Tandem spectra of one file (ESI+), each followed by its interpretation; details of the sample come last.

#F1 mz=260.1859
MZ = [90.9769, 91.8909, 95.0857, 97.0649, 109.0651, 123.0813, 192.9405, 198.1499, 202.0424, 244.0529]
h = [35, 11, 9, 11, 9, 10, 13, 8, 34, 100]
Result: Ion formula probably C13H26NO4+. Much of the strong signal is not assigned to this ion. tR 199 s.

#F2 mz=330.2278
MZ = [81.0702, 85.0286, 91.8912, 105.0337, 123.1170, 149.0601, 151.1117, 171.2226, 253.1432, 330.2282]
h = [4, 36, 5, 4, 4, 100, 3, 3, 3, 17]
annotation = ["", "C4H5O2+", "", "", "C9H15+", "C9H9O2+", "", "", "", "C17H32NO5+ precursor"]
Result: Ion formula probably C17H32NO5+. tR 184 s.

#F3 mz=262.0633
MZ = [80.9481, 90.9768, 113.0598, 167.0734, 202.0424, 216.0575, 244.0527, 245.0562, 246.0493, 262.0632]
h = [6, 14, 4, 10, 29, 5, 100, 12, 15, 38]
annotation = ["", "", "C6H9O2+", "C12H9N+•", "C12H9ClN+", "C13H11ClN+", "C14H11ClNO+", "", "", "C14H13ClNO2+ precursor"]
Result: [M+H]+ of C14H12ClNO2; best candidate, uncertain: 3-(4-chlorophenyl)-3-pyridin-2-ylpropanoic acid, O=C(O)CC(c1ccc(Cl)cc1)c1ccccn1. Class: Phenylpropanoic acids. tR 198 s.
Chance of each structure for C14H12ClNO2 [M+H]+: 3-(4-chlorophenyl)-3-pyridin-2-ylpropanoic acid, O=C(O)CC(c1ccc(Cl)cc1)c1ccccn1 0.67; not listed 0.33

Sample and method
Organism or sample type: Homo sapiens
Acquired on: Q Exactive
Material: serum
Project: U19 T1000 Serum Untargeted Metabolomics
